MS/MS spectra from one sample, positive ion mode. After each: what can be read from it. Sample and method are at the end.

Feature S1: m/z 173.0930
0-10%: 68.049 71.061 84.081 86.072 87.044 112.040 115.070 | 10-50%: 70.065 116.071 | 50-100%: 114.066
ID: Tentative composition C7H13N2O3+. (p = 0.84). RT 0.8 min.
Annotated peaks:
  70.065 C4H8N+
  71.061 C3H7N2+
  87.044 C4H7O2+ (loss of C3H6N2O)
  112.040 C5H6NO2+ (loss of C2H7NO)

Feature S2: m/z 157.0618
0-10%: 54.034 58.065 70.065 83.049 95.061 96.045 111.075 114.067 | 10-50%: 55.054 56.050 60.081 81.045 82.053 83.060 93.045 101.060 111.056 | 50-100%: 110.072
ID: Likely formula C6H8N2O3 ([M+H]+, ion C6H9N2O3+). (p = 0.99). RT 0.7 min.
Chance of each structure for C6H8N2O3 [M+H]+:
  45% O=C(O)C(O)Cc1c[nH]cn1
  55% other
Annotated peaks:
  54.034 C3H4N+
  55.054 C4H7+
  56.050 C3H6N+
  58.065 C3H8N+ (loss of C3HNO3)
  70.065 C4H8N+ (loss of C2HNO3)
  81.045 C4H5N2+ (loss of C2H4O3)
  83.049 C5H7O+ (loss of CH2N2O2)
  83.060 C4H7N2+ (loss of C2H2O3)
  93.045 C5H5N2+ (loss of CH2O2 + H2O)
  95.061 C5H7N2+ (loss of CH2O3)
  96.045 C5H6NO+ (loss of CH3NO2)
  101.060 C5H9O2+ (loss of CN2O)
  111.056 C5H7N2O+ (loss of CH2O2)

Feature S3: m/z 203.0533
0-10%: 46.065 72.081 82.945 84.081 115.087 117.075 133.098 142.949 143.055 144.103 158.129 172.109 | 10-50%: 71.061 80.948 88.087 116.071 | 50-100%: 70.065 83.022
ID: Small ions: 71.061 C3H7N2+. RT 0.7 min.

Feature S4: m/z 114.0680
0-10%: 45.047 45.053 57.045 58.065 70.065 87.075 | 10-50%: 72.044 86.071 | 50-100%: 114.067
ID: [M+H]+ of C4H7N3O; best candidate, uncertain: Creatinine, CN1CC(=O)NC1=N. (p = 0.56). RT 0.7 min.
Chance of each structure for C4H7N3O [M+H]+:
  56% Creatinine, CN1CC(=O)NC1=N
  44% other
Annotated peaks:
  58.065 C3H8N+ (loss of CN2O)
  72.044 C3H6NO+ (loss of CH2N2)
  86.071 C3H8N3+ (loss of CO)
  114.067 C4H8N3O+ precursor

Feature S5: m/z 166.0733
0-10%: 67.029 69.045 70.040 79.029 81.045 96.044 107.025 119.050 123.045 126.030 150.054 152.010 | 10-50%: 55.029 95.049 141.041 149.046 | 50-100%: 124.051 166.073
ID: [M+H]+ of C6H7N5O; best candidate, uncertain: 7-MeG, Cn1cnc2nc(N)nc(O)c21. (p = 0.66). RT 0.8 min.
Chance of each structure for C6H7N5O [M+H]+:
  66% 7-MeG, Cn1cnc2nc(N)nc(O)c21
  9% 9-Methylguanine, Cn1cnc2c(O)nc(N)nc21
  3% 1,6-diamino-5H-imidazo[4,5-c]pyridin-4-one, Nc1cc2c(ncn2N)c(=O)[nH]1
  22% other
Annotated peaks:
  55.029 C2H3N2+
  67.029 C3H3N2+ (loss of C3H5N3O)
  69.045 C3H5N2+ (loss of C3H3N3O)
  79.029 C4H3N2+ (loss of C2H5N3O)
  81.045 C4H5N2+ (loss of C2H3N3O)
  107.025 C5H3N2O+ (loss of CH5N3)
  124.051 C5H6N3O+ (loss of CH2N2)
  149.046 C6H5N4O+ (loss of NH3)
  166.073 C6H8N5O+ precursor

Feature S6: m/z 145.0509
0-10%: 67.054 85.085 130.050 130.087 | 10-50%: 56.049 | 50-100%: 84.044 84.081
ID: Small ions: 84.081 C5H10N+, 56.049 C3H6N+. Often a marker: 84.081 (lysine or pipecolate immonium); isomers are possible. RT 0.6 min.

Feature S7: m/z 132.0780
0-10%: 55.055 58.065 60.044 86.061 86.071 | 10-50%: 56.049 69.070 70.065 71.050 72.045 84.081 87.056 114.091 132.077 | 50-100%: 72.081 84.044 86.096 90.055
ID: [M+H]+ of C4H9N3O2; best candidate, uncertain: Creatine, CN(CC(=O)O)C(=N)N. RT 0.8 min.

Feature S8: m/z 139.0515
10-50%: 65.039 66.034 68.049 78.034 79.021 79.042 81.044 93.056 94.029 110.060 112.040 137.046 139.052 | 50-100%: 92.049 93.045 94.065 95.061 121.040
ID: Likely formula C6H6N2O2 ([M+H]+, ion C6H7N2O2+). (p = 0.94). RT 0.8 min.
Chance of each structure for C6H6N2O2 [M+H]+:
  38% Urocanic acid, O=C(O)C=Cc1cnc[nH]1
  3% 3-imino-4H-pyridine-2-carboxylic acid, N=C1CC=CN=C1C(=O)O
  3% 4H-diazepine-7-carboxylic acid, O=C(O)C1=NN=CCC=C1
  56% other
Annotated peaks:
  65.039 C5H5+ (loss of CH2N2O2)
  66.034 C4H4N+ (loss of C2H3NO2)
  68.049 C4H6N+ (loss of C2HNO2)
  78.034 C5H4N+ (loss of CH3NO2)
  81.044 C4H5N2+ (loss of C2H2O2)
  93.045 C5H5N2+ (loss of CH2O2)
  94.029 C5H4NO+ (loss of CH3NO)
  95.061 C5H7N2+ (loss of CO2)
  112.040 C5H6NO2+ (loss of HCN)
  121.040 C6H5N2O+ (loss of H2O)

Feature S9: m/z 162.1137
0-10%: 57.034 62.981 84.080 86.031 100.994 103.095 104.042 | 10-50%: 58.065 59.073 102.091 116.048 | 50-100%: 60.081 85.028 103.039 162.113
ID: Ion formula C7H16NO3+; adduct and structure open. Likely class: Organonitrogen compounds. A better scan would help confirm this. (p = 0.95). RT 0.7 min.
Annotated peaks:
  57.034 C3H5O+
  58.065 C3H8N+
  60.081 C3H10N+
  84.080 C5H10N+ (loss of C2H6O3)
  85.028 C4H5O2+ (loss of C3H11NO)
  102.091 C5H12NO+ (loss of C2H4O2)
  103.039 C4H7O3+ (loss of C3H9N)
  162.113 C7H16NO3+ precursor

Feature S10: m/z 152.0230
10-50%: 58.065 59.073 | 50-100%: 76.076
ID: Ion formula C4H7KN3O+; adduct and structure open. This ion alone may not settle the call. Some main peaks are unassigned, so the spectrum may be mixed. RT 0.7 min.

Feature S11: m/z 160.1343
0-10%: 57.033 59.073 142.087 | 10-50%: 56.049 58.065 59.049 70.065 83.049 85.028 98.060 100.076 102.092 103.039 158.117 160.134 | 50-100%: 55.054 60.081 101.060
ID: [M]+ of C8H18NO2; best candidate, uncertain: (2-hydroxy-4-oxopentyl)-trimethylazanium, CC(=O)CC(O)C[N+](C)(C)C. Likely class: Organonitrogen compounds. (p = 0.54). RT 0.8 min.
Chance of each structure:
  54% (2-hydroxy-4-oxopentyl)-trimethylazanium, CC(=O)CC(O)C[N+](C)(C)C as [M]+
  4% 4-aminovaleric acid betaine, CC(CCC(=O)[O-])[N+](C)(C)C as [M+H]+
  42% other
Annotated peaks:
  55.054 C4H7+
  56.049 C3H6N+
  57.033 C3H5O+
  58.065 C3H8N+
  59.049 C3H7O+
  60.081 C3H10N+
  70.065 C4H8N+ (loss of C4H10O2)
  83.049 C5H7O+ (loss of C3H11NO)
  85.028 C4H5O2+ (loss of C4H13N)
  98.060 C5H8NO+ (loss of C3H10O)
  100.076 C5H10NO+ (loss of C3H8O)
  101.060 C5H9O2+ (loss of C3H9N)
  102.092 C5H12NO+ (loss of C3H6O)
  160.134 C8H18NO2+ precursor

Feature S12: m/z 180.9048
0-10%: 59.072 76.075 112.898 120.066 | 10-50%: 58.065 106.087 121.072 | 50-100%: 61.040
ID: No annotation. RT 0.7 min.

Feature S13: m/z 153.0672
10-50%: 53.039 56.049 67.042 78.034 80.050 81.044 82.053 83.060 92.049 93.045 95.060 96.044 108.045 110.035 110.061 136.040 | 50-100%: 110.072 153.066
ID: Likely formula C7H8N2O2 ([M+H]+, ion C7H9N2O2+). (p = 0.75). RT 0.8 min.
Chance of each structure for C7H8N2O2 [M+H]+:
  7% N1-Methyl-2-pyridone-5-carboxamide, Cn1cc(C(N)=O)ccc1=O
  4% N1-Methyl-4-pyridone-3-carboxamide, Cn1ccc(=O)c(C(N)=O)c1
  89% other
Annotated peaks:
  53.039 C4H5+
  56.049 C3H6N+ (loss of C4H3NO2)
  78.034 C5H4N+ (loss of C2H5NO2)
  80.050 C5H6N+ (loss of C2H3NO2)
  81.044 C4H5N2+ (loss of C3H4O2)
  83.060 C4H7N2+ (loss of C3H2O2)
  92.049 C6H6N+ (loss of CH3NO2)
  93.045 C5H5N2+ (loss of C2H4O2)
  95.060 C5H7N2+ (loss of C2H2O2)
  96.044 C5H6NO+ (loss of C2H3NO)
  108.045 C6H6NO+ (loss of CH3NO)
  110.061 C6H8NO+ (loss of HNCO)
  136.040 C7H6NO2+ (loss of NH3)

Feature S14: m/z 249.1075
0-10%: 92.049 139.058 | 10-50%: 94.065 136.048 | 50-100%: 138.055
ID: [2M+Na]+ of C4H7N3O; best candidate, uncertain: Creatinine, CN1CC(=O)NC1=N. This ion alone may not settle the call. (p = 0.55). RT 0.7 min.
Annotated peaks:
  136.048 C4H7N3NaO+

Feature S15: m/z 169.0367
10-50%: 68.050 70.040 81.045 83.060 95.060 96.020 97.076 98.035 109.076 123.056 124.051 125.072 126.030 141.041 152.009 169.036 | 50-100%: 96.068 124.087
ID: Ion formula C5H5N4O3+; adduct and structure open. Some main peaks are unassigned, so the spectrum may be mixed. RT 0.8 min.

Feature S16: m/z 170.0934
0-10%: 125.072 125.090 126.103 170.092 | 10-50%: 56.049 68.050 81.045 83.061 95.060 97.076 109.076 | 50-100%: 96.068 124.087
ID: Likely 1-Methyl-L-histidine, Cn1cnc(CC(N)C(=O)O)c1 (C7H11N3O2, [M+H]+). Likely class: Carboxylic acids and derivatives. (p = 0.88). RT 0.6 min.
Chance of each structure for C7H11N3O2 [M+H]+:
  88% 1-Methyl-L-histidine, Cn1cnc(CC(N)C(=O)O)c1
  12% other
Annotated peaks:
  56.049 C3H6N+
  68.050 C4H6N+
  81.045 C4H5N2+ (*c1cn(C)cn1)
  83.061 C4H7N2+ (*c1cn(C)cn1)
  95.060 C5H7N2+ (*Cc1cn(C)cn1)
  97.076 C5H9N2+ (*Cc1cn(C)cn1)
  109.076 C6H9N2+ (loss of CH3NO2)
  124.087 C6H10N3+ (loss of CH2O2)
  126.103 C6H12N3+ (loss of CO2)
  170.092 C7H12N3O2+ precursor

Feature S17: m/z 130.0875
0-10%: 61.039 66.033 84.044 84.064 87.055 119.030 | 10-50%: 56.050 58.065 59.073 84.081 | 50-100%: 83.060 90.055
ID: Likely formula C6H11NO2 ([M+H]+, ion C6H12NO2+). (p = 0.91). RT 0.6 min.
Chance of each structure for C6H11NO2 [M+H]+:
  6% Pipecolic acid, O=C(O)C1CCCCN1
  5% 2-hydroxy-N-prop-1-en-2-ylpropanamide, C=C(C)NC(=O)C(C)O
  5% 1-(azetidin-1-yl)-2-hydroxypropan-1-one, CC(O)C(=O)N1CCC1
  84% other
Annotated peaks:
  56.050 C3H6N+ (loss of C3H6O2)
  58.065 C3H8N+ (loss of C3H4O2)
  66.033 C4H4N+ (loss of C2H8O2)
  84.044 C4H6NO+ (loss of C2H6O)
  84.081 C5H10N+ (loss of CH2O2)
  90.055 C3H8NO2+ (loss of C3H4)

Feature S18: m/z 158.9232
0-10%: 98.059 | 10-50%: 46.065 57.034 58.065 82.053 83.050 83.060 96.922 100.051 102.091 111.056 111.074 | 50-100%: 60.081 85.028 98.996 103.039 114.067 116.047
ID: No confident match or formula. RT 0.7 min.

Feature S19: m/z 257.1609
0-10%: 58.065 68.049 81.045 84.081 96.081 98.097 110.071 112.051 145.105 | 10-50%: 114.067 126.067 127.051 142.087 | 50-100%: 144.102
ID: Tentative composition C11H21N4O3+. (p = 0.51). RT 0.7 min.
Annotated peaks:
  58.065 C3H8N+
  68.049 C4H6N+
  81.045 C4H5N2+
  84.081 C5H10N+
  96.081 C6H10N+
  98.097 C6H12N+
  112.051 C4H6N3O+
  114.067 C4H8N3O+
  126.067 C5H8N3O+
  127.051 C5H7N2O2+
  142.087 C7H12NO2+
  144.102 C7H14NO2+

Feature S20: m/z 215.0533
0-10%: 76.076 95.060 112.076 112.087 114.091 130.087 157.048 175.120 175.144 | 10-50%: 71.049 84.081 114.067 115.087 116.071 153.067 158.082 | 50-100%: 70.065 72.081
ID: Unknown. RT 0.7 min.

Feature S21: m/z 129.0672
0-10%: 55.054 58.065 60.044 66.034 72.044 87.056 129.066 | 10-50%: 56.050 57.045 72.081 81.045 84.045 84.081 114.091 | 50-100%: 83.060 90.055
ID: Likely formula C5H8N2O2 ([M+H]+, ion C5H9N2O2+). Likely class: Carboxylic acids and derivatives. (p = 0.78). RT 0.7 min.
Annotated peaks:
  55.054 C4H7+ (loss of CH2N2O2)
  56.050 C3H6N+ (loss of C2H3NO2)
  57.045 C2H5N2+ (loss of C3H4O2)
  58.065 C3H8N+ (loss of C2HNO2)
  60.044 C2H6NO+ (loss of C3H3NO)
  66.034 C4H4N+ (loss of CH5NO2)
  72.044 C3H6NO+ (loss of C2H3NO)
  81.045 C4H5N2+ (loss of CH4O2)
  83.060 C4H7N2+ (loss of CH2O2)
  84.045 C4H6NO+ (loss of CH3NO)
  87.056 C3H7N2O+ (loss of C2H2O)
  90.055 C3H8NO2+ (loss of C2HN)
  129.066 C5H9N2O2+ precursor

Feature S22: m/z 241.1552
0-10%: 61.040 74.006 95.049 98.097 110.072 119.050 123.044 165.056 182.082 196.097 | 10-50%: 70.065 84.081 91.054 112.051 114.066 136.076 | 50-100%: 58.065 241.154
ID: Precursor loses C3H9N to 182.082. Small ions: 98.097 C6H12N+, 84.081 C5H10N+, 70.065 C4H8N+, 58.065 C3H8N+. Often a marker: 84.081 (lysine or pipecolate immonium), 70.065 (proline immonium); isomers are possible. Tentative formulas, best first: C12H21N2O3+ (score 0.34, explains 86%). RT 0.8 min.

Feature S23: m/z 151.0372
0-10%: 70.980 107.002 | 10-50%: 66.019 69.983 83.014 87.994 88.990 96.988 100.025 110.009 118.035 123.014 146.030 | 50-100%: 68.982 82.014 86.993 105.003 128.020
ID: Reads as magnesium adduct ion (MgC5H7N2O2+). (p = 0.59). RT 0.6 min.

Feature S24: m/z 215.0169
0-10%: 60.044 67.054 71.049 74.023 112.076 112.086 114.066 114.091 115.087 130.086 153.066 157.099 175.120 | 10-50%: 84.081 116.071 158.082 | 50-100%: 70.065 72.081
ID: Unknown. RT 0.8 min.

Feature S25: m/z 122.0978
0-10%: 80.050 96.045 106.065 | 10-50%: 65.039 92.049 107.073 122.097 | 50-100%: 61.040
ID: Tentative composition C8H12N+. RT 0.8 min.

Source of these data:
Organism: Homo sapiens
Acquired on: impact II
Material: urine
Dose: High concentration
Method: reversed-phase, positive mode
Study: MetaboLights MTBLS1572 - GNPS Comparison of Full-Scan, Data-Dependent, and Data-Independent Acquisition Modes in Liquid Chromatography-Mass Spectrometry Based Untargeted Metabolomics.
